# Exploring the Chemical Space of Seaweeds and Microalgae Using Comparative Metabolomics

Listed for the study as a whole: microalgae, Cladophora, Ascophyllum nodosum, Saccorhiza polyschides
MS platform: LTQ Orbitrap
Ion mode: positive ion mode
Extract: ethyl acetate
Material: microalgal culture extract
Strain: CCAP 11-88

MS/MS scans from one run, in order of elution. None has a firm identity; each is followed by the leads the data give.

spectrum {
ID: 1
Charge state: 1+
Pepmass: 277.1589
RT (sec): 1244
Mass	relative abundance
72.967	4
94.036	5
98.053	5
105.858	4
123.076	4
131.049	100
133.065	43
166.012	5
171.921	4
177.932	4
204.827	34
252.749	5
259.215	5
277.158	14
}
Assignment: Best ion formula, uncertain: C20H21O+. This scan alone may not settle the call.
Assigned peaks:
  m/z 131.049 C9H7O+
  m/z 133.065 C9H9O+
  m/z 277.158 C20H21O+ (precursor)

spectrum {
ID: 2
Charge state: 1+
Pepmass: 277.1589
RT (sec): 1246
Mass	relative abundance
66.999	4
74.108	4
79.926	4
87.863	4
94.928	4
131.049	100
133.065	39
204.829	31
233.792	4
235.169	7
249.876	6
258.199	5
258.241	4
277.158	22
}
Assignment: Best ion formula, uncertain: C20H21O+. This scan alone may not settle the call.
Assigned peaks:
  m/z 131.049 C9H7O+
  m/z 133.065 C9H9O+
  m/z 277.158 C20H21O+ (precursor)

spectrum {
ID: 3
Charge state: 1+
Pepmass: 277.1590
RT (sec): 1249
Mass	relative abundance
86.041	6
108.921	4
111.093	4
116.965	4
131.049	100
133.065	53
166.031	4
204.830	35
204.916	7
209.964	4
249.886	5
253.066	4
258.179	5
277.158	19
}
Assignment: Best ion formula, uncertain: C20H21O+. This scan alone may not settle the call.
Assigned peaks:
  m/z 131.049 C9H7O+
  m/z 133.065 C9H9O+
  m/z 277.158 C20H21O+ (precursor)

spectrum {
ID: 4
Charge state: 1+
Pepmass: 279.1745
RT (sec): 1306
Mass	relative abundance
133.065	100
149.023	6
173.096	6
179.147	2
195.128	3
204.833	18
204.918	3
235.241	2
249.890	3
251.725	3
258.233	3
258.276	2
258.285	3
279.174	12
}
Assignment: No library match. Tentative formulas, best first: C20H23O+, score 0.53. If C20H23O+: assigned ions: 173.096 C12H13O+, 133.065 C9H9O+.

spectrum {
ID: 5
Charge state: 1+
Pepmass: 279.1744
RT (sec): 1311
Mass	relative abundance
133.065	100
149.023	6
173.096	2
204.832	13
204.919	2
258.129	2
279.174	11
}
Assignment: Composition C20H23O+; not identified further. This scan alone may not settle the call.
Assigned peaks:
  m/z 133.065 C9H9O+
  m/z 279.174 C20H23O+ (precursor)

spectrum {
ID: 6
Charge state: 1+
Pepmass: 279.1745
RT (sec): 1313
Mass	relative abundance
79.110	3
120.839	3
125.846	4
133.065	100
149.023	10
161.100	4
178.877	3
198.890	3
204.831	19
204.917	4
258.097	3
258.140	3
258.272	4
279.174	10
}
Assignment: Composition C20H23O+; not identified further. This scan alone may not settle the call.
Assigned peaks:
  m/z 133.065 C9H9O+
  m/z 279.174 C20H23O+ (precursor)

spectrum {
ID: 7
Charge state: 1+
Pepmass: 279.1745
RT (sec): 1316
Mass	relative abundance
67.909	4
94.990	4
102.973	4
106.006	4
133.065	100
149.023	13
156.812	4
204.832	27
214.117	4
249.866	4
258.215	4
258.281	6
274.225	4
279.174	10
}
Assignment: Composition C20H23O+; not identified further. This scan alone may not settle the call.
Assigned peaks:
  m/z 133.065 C9H9O+
  m/z 279.174 C20H23O+ (precursor)

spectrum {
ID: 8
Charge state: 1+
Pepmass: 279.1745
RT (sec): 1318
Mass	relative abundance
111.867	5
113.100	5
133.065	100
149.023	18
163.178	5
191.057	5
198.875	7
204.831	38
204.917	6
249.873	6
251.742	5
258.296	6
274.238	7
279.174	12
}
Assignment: Composition C20H23O+; not identified further. This scan alone may not settle the call.
Assigned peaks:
  m/z 133.065 C9H9O+
  m/z 279.174 C20H23O+ (precursor)

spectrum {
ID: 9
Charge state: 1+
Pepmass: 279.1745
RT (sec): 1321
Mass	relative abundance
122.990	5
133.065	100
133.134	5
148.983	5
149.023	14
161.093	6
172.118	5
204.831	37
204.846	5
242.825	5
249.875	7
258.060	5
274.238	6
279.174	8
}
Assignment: Composition C20H23O+; not identified further. This scan alone may not settle the call.
Assigned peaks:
  m/z 133.065 C9H9O+
  m/z 279.174 C20H23O+ (precursor)

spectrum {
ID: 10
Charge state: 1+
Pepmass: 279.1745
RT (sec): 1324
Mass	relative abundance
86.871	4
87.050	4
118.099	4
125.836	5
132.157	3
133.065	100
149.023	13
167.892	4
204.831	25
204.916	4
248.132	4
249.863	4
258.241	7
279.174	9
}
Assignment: Composition C20H23O+; not identified further. This scan alone may not settle the call.
Assigned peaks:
  m/z 133.065 C9H9O+
  m/z 279.174 C20H23O+ (precursor)

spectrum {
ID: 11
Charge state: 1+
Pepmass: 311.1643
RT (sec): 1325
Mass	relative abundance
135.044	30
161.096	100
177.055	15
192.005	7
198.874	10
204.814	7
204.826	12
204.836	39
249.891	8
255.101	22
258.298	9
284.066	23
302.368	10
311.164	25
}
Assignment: Tentatively Avobenzone, COc1ccc(C(=O)CC(=O)c2ccc(C(C)(C)C)cc2)cc1 (C20H22O3, [M+H]+). Class: Linear 1,3-diarylpropanoids.
Ranked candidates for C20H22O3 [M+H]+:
  Avobenzone, COc1ccc(C(=O)CC(=O)c2ccc(C(C)(C)C)cc2)cc1 62%
  COc1ccc(C(O)=CC(=O)c2ccc(C(C)(C)C)cc2)cc1 3%
  something else 35%
Assigned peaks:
  m/z 135.044 C8H7O2+
  m/z 161.096 C11H13O+
  m/z 177.055 C10H9O3+
  m/z 255.101 C16H15O3+ loss of C4H8
  m/z 311.164 C20H23O3+ (precursor)

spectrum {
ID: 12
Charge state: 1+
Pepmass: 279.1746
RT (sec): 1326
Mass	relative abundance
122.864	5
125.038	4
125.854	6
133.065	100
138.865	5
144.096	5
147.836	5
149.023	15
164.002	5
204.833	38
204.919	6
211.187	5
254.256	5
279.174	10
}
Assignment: Composition C20H23O+; not identified further. This scan alone may not settle the call.
Assigned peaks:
  m/z 133.065 C9H9O+
  m/z 279.174 C20H23O+ (precursor)

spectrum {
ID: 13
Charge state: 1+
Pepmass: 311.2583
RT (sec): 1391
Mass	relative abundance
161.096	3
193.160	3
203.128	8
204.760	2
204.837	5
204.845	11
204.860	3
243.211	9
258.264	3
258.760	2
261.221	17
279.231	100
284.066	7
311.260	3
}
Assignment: C19H35O3+; most likely C19H34O3 as [M+H]+. No structure assigned. Class: Fatty Acyls.
Assigned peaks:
  m/z 243.211 C18H27+ loss of CH8O3
  m/z 261.221 C18H29O+ loss of CH6O2
  m/z 279.231 C18H31O2+ loss of CH4O
  m/z 311.260 C19H35O3+ (precursor)

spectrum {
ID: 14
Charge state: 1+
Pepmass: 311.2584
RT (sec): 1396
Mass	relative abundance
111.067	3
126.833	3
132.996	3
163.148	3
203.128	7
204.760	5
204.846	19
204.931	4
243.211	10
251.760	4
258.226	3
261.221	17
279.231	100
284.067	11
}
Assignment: C19H35O3+; most likely C19H34O3 as [M+H]+. No structure assigned. Class: Fatty Acyls. This scan alone may not settle the call.
Assigned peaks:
  m/z 243.211 C18H27+ loss of CH8O3
  m/z 261.221 C18H29O+ loss of CH6O2
  m/z 279.231 C18H31O2+ loss of CH4O

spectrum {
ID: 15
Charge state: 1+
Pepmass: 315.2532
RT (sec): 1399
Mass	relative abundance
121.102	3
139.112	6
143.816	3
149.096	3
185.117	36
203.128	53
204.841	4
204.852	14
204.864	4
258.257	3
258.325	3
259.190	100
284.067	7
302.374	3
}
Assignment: Likely Dibutyl sebacate, CCCCOC(=O)CCCCCCCCC(=O)OCCCC (C18H34O4, [M+H]+). Class: Fatty Acyls.
Ranked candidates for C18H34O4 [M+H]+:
  Dibutyl sebacate, CCCCOC(=O)CCCCCCCCC(=O)OCCCC 84%
  something else 16%
Assigned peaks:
  m/z 139.112 C9H15O+
  m/z 185.117 C10H17O3+
  m/z 203.128 C10H19O4+
  m/z 259.190 C14H27O4+ (*OC(=O)CCCCCCCCC(=O)OCCCC)

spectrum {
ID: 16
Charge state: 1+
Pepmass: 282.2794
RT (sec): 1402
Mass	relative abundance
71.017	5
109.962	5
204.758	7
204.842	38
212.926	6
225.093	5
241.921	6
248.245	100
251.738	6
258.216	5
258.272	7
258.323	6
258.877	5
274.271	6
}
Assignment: Composition C18H36NO+; not identified further. This scan alone may not settle the call. Much of the strong signal is not assigned to this ion.

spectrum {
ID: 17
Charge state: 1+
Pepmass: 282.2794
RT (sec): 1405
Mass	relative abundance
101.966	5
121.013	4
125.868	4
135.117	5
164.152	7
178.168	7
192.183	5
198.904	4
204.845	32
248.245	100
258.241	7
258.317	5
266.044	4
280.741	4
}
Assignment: Composition C18H36NO+; not identified further. This scan alone may not settle the call. Much of the strong signal is not assigned to this ion.

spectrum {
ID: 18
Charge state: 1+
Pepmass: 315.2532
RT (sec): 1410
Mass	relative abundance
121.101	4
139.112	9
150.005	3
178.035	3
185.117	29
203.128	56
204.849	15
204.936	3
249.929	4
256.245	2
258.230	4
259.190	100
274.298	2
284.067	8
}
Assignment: Likely Dibutyl sebacate, CCCCOC(=O)CCCCCCCCC(=O)OCCCC (C18H34O4, [M+H]+). Class: Fatty Acyls.
Ranked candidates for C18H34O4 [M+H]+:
  Dibutyl sebacate, CCCCOC(=O)CCCCCCCCC(=O)OCCCC 84%
  something else 16%
Assigned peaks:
  m/z 139.112 C9H15O+
  m/z 185.117 C10H17O3+
  m/z 203.128 C10H19O4+
  m/z 259.190 C14H27O4+ (*OC(=O)CCCCCCCCC(=O)OCCCC)

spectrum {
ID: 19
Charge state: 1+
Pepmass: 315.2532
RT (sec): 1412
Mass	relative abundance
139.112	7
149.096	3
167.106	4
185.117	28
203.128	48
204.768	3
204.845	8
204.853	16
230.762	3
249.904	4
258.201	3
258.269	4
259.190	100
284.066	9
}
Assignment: Likely Dibutyl sebacate, CCCCOC(=O)CCCCCCCCC(=O)OCCCC (C18H34O4, [M+H]+). Class: Fatty Acyls. This scan alone may not settle the call.
Ranked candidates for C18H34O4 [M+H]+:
  Dibutyl sebacate, CCCCOC(=O)CCCCCCCCC(=O)OCCCC 78%
  something else 22%
Assigned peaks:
  m/z 139.112 C9H15O+
  m/z 185.117 C10H17O3+
  m/z 203.128 C10H19O4+
  m/z 259.190 C14H27O4+ (*OC(=O)CCCCCCCCC(=O)OCCCC)

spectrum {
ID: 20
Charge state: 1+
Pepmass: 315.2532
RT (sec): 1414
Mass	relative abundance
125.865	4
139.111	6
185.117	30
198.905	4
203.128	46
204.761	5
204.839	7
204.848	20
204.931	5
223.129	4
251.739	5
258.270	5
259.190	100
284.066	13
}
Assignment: Likely Dibutyl sebacate, CCCCOC(=O)CCCCCCCCC(=O)OCCCC (C18H34O4, [M+H]+). Class: Fatty Acyls. This scan alone may not settle the call.
Ranked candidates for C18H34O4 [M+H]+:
  Dibutyl sebacate, CCCCOC(=O)CCCCCCCCC(=O)OCCCC 78%
  something else 22%
Assigned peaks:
  m/z 139.111 C9H15O+
  m/z 185.117 C10H17O3+
  m/z 203.128 C10H19O4+
  m/z 259.190 C14H27O4+ (*OC(=O)CCCCCCCCC(=O)OCCCC)

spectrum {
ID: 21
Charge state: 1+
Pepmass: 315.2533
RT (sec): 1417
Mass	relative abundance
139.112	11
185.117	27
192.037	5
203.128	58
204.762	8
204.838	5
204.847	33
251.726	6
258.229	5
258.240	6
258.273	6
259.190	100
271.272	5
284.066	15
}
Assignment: Tentatively Dibutyl sebacate, CCCCOC(=O)CCCCCCCCC(=O)OCCCC (C18H34O4, [M+H]+). Class: Fatty Acyls. This scan alone may not settle the call.
Ranked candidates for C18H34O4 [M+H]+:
  Dibutyl sebacate, CCCCOC(=O)CCCCCCCCC(=O)OCCCC 57%
  10-octoxy-10-oxodecanoic acid, CCCCCCCCOC(=O)CCCCCCCCC(=O)O 4%
  something else 39%
Assigned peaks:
  m/z 139.112 C9H15O+
  m/z 185.117 C10H17O3+
  m/z 203.128 C10H19O4+
  m/z 259.190 C14H27O4+ loss of C4H8

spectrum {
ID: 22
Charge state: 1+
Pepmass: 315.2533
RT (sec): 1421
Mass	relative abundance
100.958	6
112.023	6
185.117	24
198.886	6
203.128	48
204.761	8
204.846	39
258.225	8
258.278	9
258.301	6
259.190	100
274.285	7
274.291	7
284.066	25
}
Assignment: Tentatively Dibutyl sebacate, CCCCOC(=O)CCCCCCCCC(=O)OCCCC (C18H34O4, [M+H]+). Class: Fatty Acyls.
Ranked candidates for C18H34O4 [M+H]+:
  Dibutyl sebacate, CCCCOC(=O)CCCCCCCCC(=O)OCCCC 56%
  10-octoxy-10-oxodecanoic acid, CCCCCCCCOC(=O)CCCCCCCCC(=O)O 5%
  something else 39%
Assigned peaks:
  m/z 185.117 C10H17O3+
  m/z 203.128 C10H19O4+
  m/z 259.190 C14H27O4+ loss of C4H8

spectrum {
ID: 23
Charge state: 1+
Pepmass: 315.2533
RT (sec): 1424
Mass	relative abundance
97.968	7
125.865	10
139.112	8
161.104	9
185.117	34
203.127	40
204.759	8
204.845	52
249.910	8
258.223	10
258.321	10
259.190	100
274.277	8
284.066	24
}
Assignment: [M+H]+ of C18H34O4; a weak lead is Dibutyl sebacate, CCCCOC(=O)CCCCCCCCC(=O)OCCCC or something close to it. Class: Fatty Acyls. This scan alone may not settle the call.
Ranked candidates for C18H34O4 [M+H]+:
  Dibutyl sebacate, CCCCOC(=O)CCCCCCCCC(=O)OCCCC 39%
  something else 61%
Assigned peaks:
  m/z 139.112 C9H15O+
  m/z 185.117 C10H17O3+
  m/z 203.127 C10H19O4+
  m/z 259.190 C14H27O4+ loss of C4H8

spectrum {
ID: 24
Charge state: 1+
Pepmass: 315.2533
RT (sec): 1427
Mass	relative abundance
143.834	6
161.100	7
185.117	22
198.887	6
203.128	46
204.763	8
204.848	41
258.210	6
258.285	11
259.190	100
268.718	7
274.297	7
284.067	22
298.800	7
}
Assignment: [M+H]+ of C18H34O4; a weak lead is Dibutyl sebacate, CCCCOC(=O)CCCCCCCCC(=O)OCCCC or something close to it. Class: Fatty Acyls.
Ranked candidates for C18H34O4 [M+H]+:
  Dibutyl sebacate, CCCCOC(=O)CCCCCCCCC(=O)OCCCC 44%
  something else 56%
Assigned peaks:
  m/z 185.117 C10H17O3+
  m/z 203.128 C10H19O4+
  m/z 259.190 C14H27O4+ loss of C4H8

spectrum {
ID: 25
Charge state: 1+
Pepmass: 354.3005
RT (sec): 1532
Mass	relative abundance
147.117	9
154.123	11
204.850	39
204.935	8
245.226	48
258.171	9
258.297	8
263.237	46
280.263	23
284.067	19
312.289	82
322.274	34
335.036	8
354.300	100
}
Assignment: C21H40NO3+; most likely C21H39NO3 as [M+H]+. No structure assigned. Class: Fatty Acyls.
Assigned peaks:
  m/z 147.117 C11H15+
  m/z 154.123 C9H16NO+
  m/z 245.226 C18H29+
  m/z 263.237 C18H31O+ loss of C3H9NO2
  m/z 280.263 C18H34NO+ loss of C3H6O2
  m/z 312.289 C19H38NO2+ loss of C2H2O
  m/z 322.274 C20H36NO2+ loss of CH4O
  m/z 354.300 C21H40NO3+ (precursor)

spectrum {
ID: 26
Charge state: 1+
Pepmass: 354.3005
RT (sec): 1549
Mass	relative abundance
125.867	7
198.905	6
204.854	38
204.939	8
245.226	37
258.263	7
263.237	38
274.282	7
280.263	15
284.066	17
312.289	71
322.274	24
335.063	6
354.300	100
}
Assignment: C21H40NO3+; most likely C21H39NO3 as [M+H]+. No structure assigned. This scan alone may not settle the call.
Assigned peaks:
  m/z 245.226 C18H29+
  m/z 263.237 C18H31O+ loss of C3H9NO2
  m/z 280.263 C18H34NO+ loss of C3H6O2
  m/z 312.289 C19H38NO2+ loss of C2H2O
  m/z 322.274 C20H36NO2+ loss of CH4O
  m/z 354.300 C21H40NO3+ (precursor)

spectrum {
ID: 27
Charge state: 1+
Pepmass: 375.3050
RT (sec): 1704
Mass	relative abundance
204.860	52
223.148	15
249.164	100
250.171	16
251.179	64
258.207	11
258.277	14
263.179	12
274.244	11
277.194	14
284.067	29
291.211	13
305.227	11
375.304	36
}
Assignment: Composition C28H39+; not identified further. This scan alone may not settle the call.
Assigned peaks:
  m/z 223.148 C17H19+
  m/z 249.164 C19H21+
  m/z 250.171 C19H22+•
  m/z 251.179 C19H23+
  m/z 263.179 C20H23+
  m/z 277.194 C21H25+ loss of C7H14
  m/z 291.211 C22H27+ loss of C6H12
  m/z 375.304 C28H39+ (precursor)

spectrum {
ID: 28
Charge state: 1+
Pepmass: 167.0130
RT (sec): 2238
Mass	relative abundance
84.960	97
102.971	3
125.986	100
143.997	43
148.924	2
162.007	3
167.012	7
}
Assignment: Likely inorganic or metal-containing ion.

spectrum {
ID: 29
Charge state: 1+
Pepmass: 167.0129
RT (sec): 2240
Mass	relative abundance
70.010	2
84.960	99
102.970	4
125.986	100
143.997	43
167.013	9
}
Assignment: Likely inorganic or metal-containing ion.
